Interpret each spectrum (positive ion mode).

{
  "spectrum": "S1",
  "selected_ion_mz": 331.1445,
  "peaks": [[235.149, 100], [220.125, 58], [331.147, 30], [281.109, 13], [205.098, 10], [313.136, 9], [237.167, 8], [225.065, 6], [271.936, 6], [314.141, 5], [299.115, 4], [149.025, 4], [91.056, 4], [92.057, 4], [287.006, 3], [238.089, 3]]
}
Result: Ranked ion formulas (unconfirmed): C18H20FN2O3+ 0.59; C21H19N2O2+ 0.40. If right, neutral C18H19FN2O3, [M+H]+. Under C18H20FN2O3+: peaks explained: 313.136 C18H18FN2O2+, 281.109 C17H14FN2O+, 235.149 C15H20FO+, 225.065 C13H9N2O2+. Eluted at 115 s.

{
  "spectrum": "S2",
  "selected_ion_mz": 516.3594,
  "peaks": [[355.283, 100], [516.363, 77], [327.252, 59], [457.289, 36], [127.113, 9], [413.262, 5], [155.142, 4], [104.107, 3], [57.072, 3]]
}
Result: Precursor loses C3H9N to 457.289. Low-mass fragments fit 127.113 C8H15O+. Eluted at 118 s.

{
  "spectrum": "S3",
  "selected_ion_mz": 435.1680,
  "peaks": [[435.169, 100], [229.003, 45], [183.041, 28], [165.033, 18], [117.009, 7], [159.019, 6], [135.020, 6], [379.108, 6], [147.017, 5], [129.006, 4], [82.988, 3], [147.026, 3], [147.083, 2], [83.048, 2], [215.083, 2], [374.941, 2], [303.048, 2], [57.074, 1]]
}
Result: Tentative composition C19H33O7P2+. A better scan would help confirm this. Eluted at 116 s.
Assigned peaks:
- m/z 435.169 C19H33O7P2+ (precursor)
- m/z 379.108 C15H25O7P2+
- m/z 229.003 C5H11O6P2+
- m/z 215.083 C10H16O3P+
- m/z 135.020 C4H8O3P+
- m/z 83.048 C5H7O+
- m/z 82.988 H4O3P+
Possible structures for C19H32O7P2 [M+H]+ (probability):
- CC(C)(C)c1ccc(OP2OCC(CO)(COP(O)O)CO2)c(C(C)(C)C)c1 (in silico), p=12%
- not listed, p=88%

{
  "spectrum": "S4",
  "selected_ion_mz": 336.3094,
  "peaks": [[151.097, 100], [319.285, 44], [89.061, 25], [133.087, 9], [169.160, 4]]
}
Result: Likely Triethylene Glycol Monododecyl Ether, CCCCCCCCCCCCOCCOCCOCCO or a close isomer (C18H38O4, [M+NH4]+). Likely class: Organooxygen compounds. Eluted at 115 s.
Assigned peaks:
- m/z 319.285 C18H39O4+
- m/z 169.160 C11H21O+
- m/z 151.097 C6H15O4+
Possible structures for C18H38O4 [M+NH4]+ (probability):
- Triethylene Glycol Monododecyl Ether, CCCCCCCCCCCCOCCOCCOCCO, p=80%
- 2-[2-[2-(10-methylundecoxy)ethoxy]ethoxy]ethanol, CC(C)CCCCCCCCCOCCOCCOCCO, p=3%
- not listed, p=17%

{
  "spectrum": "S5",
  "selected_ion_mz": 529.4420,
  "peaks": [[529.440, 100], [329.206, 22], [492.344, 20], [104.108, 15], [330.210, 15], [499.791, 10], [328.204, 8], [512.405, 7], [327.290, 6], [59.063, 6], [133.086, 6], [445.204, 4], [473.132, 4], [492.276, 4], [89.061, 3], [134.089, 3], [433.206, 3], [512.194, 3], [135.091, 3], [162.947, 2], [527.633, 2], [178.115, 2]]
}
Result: Low-mass fragments fit 135.091 C8H11N2+, 104.108 C5H14NO+, 89.061 C4H9O2+. Often a marker: 104.108 (choline), 89.061 (polyethylene glycol unit); isomers are possible. Eluted at 122 s.

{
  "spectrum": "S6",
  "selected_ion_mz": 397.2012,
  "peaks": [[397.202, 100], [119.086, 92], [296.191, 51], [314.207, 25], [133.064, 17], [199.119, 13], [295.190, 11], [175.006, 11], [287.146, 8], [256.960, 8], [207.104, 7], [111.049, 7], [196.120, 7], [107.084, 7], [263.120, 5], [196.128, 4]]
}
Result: Tentative composition C24H29O5+. A better scan would help confirm this. Eluted at 130 s.

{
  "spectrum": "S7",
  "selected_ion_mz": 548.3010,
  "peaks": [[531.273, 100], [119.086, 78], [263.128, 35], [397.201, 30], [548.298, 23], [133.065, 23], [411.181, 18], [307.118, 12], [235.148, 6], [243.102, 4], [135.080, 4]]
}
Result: Likely formula C33H38O6 ([M+NH4]+, ion C33H42NO6+). Eluted at 131 s.
Assigned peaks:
- m/z 548.298 C33H42NO6+ (precursor)
- m/z 531.273 C33H39O6+
- m/z 411.181 C24H27O6+
- m/z 397.201 C24H29O5+
- m/z 307.118 C16H19O6+
- m/z 263.128 C15H19O4+
- m/z 243.102 C15H15O3+
- m/z 235.148 C18H19+
- m/z 135.080 C9H11O+
- m/z 133.065 C9H9O+
- m/z 119.086 C9H11+

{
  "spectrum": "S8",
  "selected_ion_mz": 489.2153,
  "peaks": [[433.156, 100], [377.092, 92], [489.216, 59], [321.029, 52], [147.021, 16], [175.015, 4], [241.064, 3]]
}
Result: Tentative composition C23H39O7P2+. This ion alone may not settle the call. Eluted at 128 s.
Assigned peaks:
- m/z 489.216 C23H39O7P2+ (precursor)
- m/z 433.156 C19H31O7P2+
- m/z 377.092 C15H23O7P2+
- m/z 321.029 C11H15O7P2+
- m/z 147.021 C5H8O3P+

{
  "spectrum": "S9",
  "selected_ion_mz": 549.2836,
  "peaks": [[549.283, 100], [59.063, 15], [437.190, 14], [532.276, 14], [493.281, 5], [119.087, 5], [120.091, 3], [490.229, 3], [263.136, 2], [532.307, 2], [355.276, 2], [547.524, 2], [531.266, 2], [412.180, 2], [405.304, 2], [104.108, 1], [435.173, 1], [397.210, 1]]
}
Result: Low-mass fragments fit 119.087 C9H11+, 104.108 C5H14NO+. Eluted at 116 s.

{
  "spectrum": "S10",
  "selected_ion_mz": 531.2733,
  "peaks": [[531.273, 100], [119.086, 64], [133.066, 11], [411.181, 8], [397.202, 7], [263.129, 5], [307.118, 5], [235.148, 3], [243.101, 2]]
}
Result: Tentative composition C33H39O6+. This ion alone may not settle the call. Eluted at 129 s.
Assigned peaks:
- m/z 531.273 C33H39O6+ (precursor)
- m/z 411.181 C24H27O6+
- m/z 397.202 C24H29O5+
- m/z 307.118 C16H19O6+
- m/z 263.129 C15H19O4+
- m/z 235.148 C18H19+
- m/z 133.066 C9H9O+
- m/z 119.086 C9H11+

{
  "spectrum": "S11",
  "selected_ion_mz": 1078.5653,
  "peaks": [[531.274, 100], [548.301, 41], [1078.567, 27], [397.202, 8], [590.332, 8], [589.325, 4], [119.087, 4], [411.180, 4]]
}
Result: Tentative composition C66H80NO12+. This ion alone may not settle the call. Much of the strong signal is not assigned to this ion. Eluted at 130 s.

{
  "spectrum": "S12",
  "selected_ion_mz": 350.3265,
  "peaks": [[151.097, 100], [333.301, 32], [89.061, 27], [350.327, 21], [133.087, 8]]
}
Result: [M+NH4]+ of C19H40O4; a weak lead is 2-[2-(2-tridecoxyethoxy)ethoxy]ethanol, CCCCCCCCCCCCCOCCOCCOCCO or something close to it. Likely class: Organooxygen compounds. Eluted at 136 s.
Assigned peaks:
- m/z 350.327 C19H44NO4+ (precursor)
- m/z 333.301 C19H41O4+
- m/z 151.097 C6H15O4+
Possible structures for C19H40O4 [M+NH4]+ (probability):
- 2-[2-(2-tridecoxyethoxy)ethoxy]ethanol, CCCCCCCCCCCCCOCCOCCOCCO, p=51%
- not listed, p=49%

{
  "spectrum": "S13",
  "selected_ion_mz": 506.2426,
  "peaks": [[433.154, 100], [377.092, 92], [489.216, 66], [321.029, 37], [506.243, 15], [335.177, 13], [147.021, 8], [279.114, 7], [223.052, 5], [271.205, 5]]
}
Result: Likely formula C23H38O7P2 ([M+NH4]+, ion C23H42NO7P2+). Eluted at 127 s.
Assigned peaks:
- m/z 506.243 C23H42NO7P2+ (precursor)
- m/z 489.216 C23H39O7P2+
- m/z 433.154 C19H31O7P2+
- m/z 377.092 C15H23O7P2+
- m/z 335.177 C19H28O3P+
- m/z 321.029 C11H15O7P2+
- m/z 279.114 C15H20O3P+
- m/z 271.205 C19H27O+
- m/z 223.052 C11H12O3P+
- m/z 147.021 C5H8O3P+
Possible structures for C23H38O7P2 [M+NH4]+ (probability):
- CC(C)(C)c1cc(C(C)(C)C)c(OP2OCC3(CO2)COP(=O)(O)OC3)c(C(C)(C)C)c1 (in silico), p=18%
- not listed, p=82%

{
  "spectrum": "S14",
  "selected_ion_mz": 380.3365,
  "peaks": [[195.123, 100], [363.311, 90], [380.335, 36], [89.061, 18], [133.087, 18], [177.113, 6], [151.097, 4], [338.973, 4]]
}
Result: Likely 3,6,9,12-Tetraoxatetracosan-1-ol, CCCCCCCCCCCCOCCOCCOCCOCCO or a close isomer (C20H42O5, [M+NH4]+). Likely class: Organooxygen compounds. Eluted at 113 s.
Assigned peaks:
- m/z 380.335 C20H46NO5+ (precursor)
- m/z 363.311 C20H43O5+
- m/z 195.123 C8H19O5+
- m/z 151.097 C6H15O4+
Possible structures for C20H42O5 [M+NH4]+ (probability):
- 3,6,9,12-Tetraoxatetracosan-1-ol, CCCCCCCCCCCCOCCOCCOCCOCCO, p=79%
- 2-[2-[2-[2-(3-methylundecoxy)ethoxy]ethoxy]ethoxy]ethanol, CCCCCCCCC(C)CCOCCOCCOCCOCCO, p=4%
- not listed, p=17%

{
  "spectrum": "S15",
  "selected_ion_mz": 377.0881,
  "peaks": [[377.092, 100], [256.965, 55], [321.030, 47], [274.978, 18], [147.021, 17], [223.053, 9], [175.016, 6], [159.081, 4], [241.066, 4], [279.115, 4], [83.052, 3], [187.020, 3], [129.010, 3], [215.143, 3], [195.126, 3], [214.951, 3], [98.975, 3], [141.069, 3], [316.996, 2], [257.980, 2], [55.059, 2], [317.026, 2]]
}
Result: Likely iron adduct ion: FeC17H23NO5+. Eluted at 128 s.

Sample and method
Organism: Homo sapiens
Study design: Human vitreous was collected during surgery from patients with different eye diseases and profiled for amino acids and lipids. The design compares diagnosis groups: epiretinal membrane, proliferative diabetic retinopathy and retinal detachment. No treatments were applied.
Sample metadata: method: positive mode; material: vitreous body; clinical group: retinal detachment
Project: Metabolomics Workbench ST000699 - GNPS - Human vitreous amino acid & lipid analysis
Tags: Metabolomics Workbench, ST000699, MS analysis
MassIVE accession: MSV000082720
